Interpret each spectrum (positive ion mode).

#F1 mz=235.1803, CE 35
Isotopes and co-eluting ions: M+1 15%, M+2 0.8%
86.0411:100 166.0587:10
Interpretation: Best ion formula, uncertain: C14H23N2O+. Some main peaks are unassigned, so the spectrum may be mixed. Eluted at 13.5 min.

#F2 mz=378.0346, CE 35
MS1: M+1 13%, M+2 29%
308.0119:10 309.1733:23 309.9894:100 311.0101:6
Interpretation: Likely inorganic or metal-containing ion. A better scan would help confirm this. (p = 0.78). Eluted at 13.5 min.

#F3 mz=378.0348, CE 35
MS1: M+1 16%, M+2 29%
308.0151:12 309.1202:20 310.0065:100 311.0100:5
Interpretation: Likely inorganic or metal-containing ion. A better scan would help confirm this. (p = 0.78). Eluted at 13.5 min.

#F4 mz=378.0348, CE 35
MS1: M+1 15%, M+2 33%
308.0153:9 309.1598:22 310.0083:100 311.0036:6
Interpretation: Likely inorganic or metal-containing ion. A better scan would help confirm this. (p = 0.78). Eluted at 13.6 min.

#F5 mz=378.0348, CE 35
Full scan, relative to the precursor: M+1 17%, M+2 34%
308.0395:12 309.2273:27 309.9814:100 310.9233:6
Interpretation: Likely inorganic or metal-containing ion. A better scan would help confirm this. (p = 0.78). Eluted at 13.6 min.

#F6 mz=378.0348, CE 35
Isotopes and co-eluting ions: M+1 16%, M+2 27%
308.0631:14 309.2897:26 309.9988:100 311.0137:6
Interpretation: Likely inorganic or metal-containing ion. A better scan would help confirm this. (p = 0.78). Eluted at 13.7 min.

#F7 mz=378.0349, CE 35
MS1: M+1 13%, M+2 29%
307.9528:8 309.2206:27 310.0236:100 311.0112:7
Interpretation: Likely inorganic or metal-containing ion. A better scan would help confirm this. (p = 0.78). Eluted at 13.7 min.

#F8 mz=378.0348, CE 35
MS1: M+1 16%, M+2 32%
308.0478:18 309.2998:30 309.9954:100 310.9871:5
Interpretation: Likely inorganic or metal-containing ion. A better scan would help confirm this. (p = 0.78). Eluted at 13.7 min.

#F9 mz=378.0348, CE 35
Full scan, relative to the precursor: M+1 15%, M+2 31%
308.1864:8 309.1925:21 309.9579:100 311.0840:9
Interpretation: Likely inorganic or metal-containing ion. A better scan would help confirm this. (p = 0.78). Eluted at 13.8 min.

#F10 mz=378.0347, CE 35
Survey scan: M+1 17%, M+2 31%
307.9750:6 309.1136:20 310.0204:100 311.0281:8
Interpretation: Likely inorganic or metal-containing ion. A better scan would help confirm this. (p = 0.78). Eluted at 13.8 min.

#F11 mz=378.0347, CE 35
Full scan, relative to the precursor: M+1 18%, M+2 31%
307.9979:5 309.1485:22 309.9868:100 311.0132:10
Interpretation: Likely inorganic or metal-containing ion. A better scan would help confirm this. (p = 0.78). Eluted at 13.8 min.

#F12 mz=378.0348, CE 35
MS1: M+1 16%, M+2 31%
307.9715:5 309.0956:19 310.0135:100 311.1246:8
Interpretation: Likely inorganic or metal-containing ion. A better scan would help confirm this. (p = 0.78). Eluted at 13.9 min.

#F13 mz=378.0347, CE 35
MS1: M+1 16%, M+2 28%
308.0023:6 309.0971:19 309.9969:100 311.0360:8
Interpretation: Likely inorganic or metal-containing ion. A better scan would help confirm this. (p = 0.78). Eluted at 13.9 min.

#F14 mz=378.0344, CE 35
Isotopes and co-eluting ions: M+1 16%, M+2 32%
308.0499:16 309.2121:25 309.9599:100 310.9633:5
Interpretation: Likely inorganic or metal-containing ion. A better scan would help confirm this. (p = 0.78). Eluted at 13.9 min.

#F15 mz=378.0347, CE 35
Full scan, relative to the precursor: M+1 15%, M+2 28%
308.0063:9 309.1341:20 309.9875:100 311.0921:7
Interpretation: Likely inorganic or metal-containing ion. A better scan would help confirm this. (p = 0.78). Eluted at 14.0 min.

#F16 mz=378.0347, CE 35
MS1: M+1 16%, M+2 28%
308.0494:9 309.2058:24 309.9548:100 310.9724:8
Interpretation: Likely inorganic or metal-containing ion. (p = 0.80). Eluted at 14.0 min.

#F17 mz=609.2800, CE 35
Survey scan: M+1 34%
195.0432:19[C13H7O2+] 196.2021:6 236.2163:7 237.2229:4[C16H29O+] 365.3666:10 366.2638:11 368.2361:8[C27H30N+] 369.2863:9 397.1885:61 398.2250:100 436.2662:10 437.2795:13[C27H37N2O3+] 448.2357:65 449.1974:99[C27H29O6+] 577.7644:15 578.4457:28 592.2333:5 593.4003:5
Interpretation: Best ion formula, uncertain: C33H41N2O9+. A better scan would help confirm this. (p = 0.88). Eluted at 14.0 min.

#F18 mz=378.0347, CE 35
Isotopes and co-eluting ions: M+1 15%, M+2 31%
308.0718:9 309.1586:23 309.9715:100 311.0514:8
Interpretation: Likely inorganic or metal-containing ion. (p = 0.80). Eluted at 14.0 min.

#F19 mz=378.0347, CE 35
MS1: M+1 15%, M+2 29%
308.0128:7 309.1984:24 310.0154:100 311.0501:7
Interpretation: Likely inorganic or metal-containing ion. A better scan would help confirm this. (p = 0.78). Eluted at 14.0 min.

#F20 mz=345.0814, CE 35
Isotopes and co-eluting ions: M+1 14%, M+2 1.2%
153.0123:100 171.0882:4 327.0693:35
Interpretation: Best ion formula, uncertain: C14H17O10+. A better scan would help confirm this. Some main peaks are unassigned, so the spectrum may be mixed. Eluted at 14.1 min.

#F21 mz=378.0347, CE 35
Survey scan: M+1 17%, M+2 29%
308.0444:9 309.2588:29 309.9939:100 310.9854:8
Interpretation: Likely inorganic or metal-containing ion. A better scan would help confirm this. (p = 0.78). Eluted at 14.1 min.

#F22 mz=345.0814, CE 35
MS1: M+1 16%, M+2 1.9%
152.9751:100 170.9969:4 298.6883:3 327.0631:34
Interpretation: The ion is C14H17O10+. A better scan would help confirm this. Some main peaks are unassigned, so the spectrum may be mixed. Eluted at 14.1 min.

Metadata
Listed for the study as a whole: Jatropha curcas, blank sample
Instrument: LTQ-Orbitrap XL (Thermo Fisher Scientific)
Sample metadata: tissue: fruit; dev stage: stage 1 (female flower-buds); organism: Jatropha curcas; isolate: KDRI2022_SE15_JC0001
Dataset: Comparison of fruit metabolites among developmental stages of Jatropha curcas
